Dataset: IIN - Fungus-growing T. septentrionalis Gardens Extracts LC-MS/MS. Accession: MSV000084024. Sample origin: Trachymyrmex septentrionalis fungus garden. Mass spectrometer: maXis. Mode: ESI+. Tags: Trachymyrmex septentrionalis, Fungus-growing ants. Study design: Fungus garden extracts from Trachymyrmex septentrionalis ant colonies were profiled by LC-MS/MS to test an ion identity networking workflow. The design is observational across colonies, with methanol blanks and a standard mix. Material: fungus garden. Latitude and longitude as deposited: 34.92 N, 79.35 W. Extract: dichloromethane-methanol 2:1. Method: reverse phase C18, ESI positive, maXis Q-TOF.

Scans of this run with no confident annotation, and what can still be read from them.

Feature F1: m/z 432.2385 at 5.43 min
[415.2285,8.0] | [349.0882,6.6] | [275.1430,6.1] | [211.1973,6.2] | [186.1434,6.3] | [184.0751,5.9] <C12H10NO+> | [177.1674,5.9] | [175.1493,6.1] <C13H19+> | [173.0921,9.1] | [147.0682,9.0] | [136.0776,9.3] | [135.0796,53.5] <C9H11O+> | [129.0685,8.0] <C10H9+> | [129.0546,8.9] <C6H9O3+> | [124.9975,6.2] | [123.1333,7.7] | [120.0820,7.3] <C8H10N+> | [119.0821,100.0] | [117.0723,6.0] | [111.0433,12.1] <C6H7O2+> | [109.0919,6.7] | [107.0849,43.4] <C8H11+>
Call: The ion is C24H34NO6+.

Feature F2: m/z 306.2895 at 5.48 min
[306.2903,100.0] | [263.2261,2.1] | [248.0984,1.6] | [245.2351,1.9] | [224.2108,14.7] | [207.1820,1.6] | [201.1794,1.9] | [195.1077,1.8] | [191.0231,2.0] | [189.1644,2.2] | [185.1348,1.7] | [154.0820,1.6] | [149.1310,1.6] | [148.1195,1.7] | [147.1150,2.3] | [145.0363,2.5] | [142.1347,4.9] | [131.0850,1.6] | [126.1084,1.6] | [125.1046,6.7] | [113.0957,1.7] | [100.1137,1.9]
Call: Tentatively 1,2,3-tricyclohexylguanidine, C1CCC(N=C(NC2CCCCC2)NC2CCCCC2)CC1 (C19H35N3, [M+H]+).

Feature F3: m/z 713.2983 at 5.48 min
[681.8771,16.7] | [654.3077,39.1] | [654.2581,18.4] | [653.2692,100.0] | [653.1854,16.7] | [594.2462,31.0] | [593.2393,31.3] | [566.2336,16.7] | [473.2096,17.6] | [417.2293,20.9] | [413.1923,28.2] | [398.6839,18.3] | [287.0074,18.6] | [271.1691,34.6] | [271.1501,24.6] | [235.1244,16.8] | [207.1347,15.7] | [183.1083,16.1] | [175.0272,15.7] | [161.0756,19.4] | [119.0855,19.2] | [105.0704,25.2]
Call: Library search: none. Formula: undetermined. Low-mass fragments fit 119.0855 C9H11+, 105.0704 C8H9+.

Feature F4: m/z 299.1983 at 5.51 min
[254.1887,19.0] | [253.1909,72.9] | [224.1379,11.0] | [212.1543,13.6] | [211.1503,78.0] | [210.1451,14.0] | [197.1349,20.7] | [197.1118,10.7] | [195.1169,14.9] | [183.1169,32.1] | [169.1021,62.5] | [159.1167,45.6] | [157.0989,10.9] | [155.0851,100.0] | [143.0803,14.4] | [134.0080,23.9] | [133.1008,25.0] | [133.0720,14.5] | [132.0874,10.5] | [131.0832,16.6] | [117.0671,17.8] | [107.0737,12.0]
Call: Best ion formula, uncertain: C20H27O2+.

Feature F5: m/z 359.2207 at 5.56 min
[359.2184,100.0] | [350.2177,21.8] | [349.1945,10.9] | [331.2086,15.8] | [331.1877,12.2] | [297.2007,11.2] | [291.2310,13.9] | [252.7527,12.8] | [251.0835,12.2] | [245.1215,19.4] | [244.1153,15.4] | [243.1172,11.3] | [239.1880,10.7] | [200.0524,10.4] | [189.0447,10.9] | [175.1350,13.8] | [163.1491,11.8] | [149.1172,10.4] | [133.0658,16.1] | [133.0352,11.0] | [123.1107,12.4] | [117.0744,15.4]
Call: Best ion formula, uncertain: C22H31O4+. Some main peaks are unassigned, so the spectrum may be mixed.

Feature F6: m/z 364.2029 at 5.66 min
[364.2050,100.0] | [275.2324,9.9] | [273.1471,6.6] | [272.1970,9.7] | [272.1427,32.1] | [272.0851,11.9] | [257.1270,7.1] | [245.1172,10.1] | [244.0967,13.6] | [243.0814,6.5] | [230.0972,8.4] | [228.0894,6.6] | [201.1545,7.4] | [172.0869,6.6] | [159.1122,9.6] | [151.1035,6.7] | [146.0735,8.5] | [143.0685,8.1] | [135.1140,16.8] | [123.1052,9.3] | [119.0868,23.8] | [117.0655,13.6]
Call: Best ion formula, uncertain: C27H26N+. A better scan would help confirm this.

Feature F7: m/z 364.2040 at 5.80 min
[364.2076,100.0] <precursor> | [287.1625,1.2] | [286.1577,7.0] <C21H20N+ loss of C6H6> | [257.1237,0.9] | [247.1307,1.5] | [246.1263,8.6] <C18H16N+> | [245.1190,11.8] | [244.1107,24.0] <C18H14N+> | [233.1178,1.3] | [232.1082,2.0] | [230.0947,8.3] <C17H12N+> | [229.0943,1.1] | [228.0913,5.1] | [218.0870,1.2] | [217.1080,1.1] | [217.0869,2.3] | [175.0698,0.9] | [133.0263,1.0] | [129.0580,1.3] | [120.0770,1.1] | [119.0852,3.7] <C9H11+> | [107.0889,1.1]
Call: Ion C27H26N+, likely [M+H]+ of C27H25N; structure open.

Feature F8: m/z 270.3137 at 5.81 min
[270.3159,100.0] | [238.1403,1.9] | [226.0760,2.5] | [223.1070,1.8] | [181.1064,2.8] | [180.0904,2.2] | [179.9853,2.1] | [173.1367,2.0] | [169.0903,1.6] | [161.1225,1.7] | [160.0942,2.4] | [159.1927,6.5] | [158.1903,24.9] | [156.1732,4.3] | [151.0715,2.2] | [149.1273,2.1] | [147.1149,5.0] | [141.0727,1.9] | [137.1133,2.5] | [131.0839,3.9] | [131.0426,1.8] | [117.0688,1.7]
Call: Best ion formula, uncertain: C18H40N+.
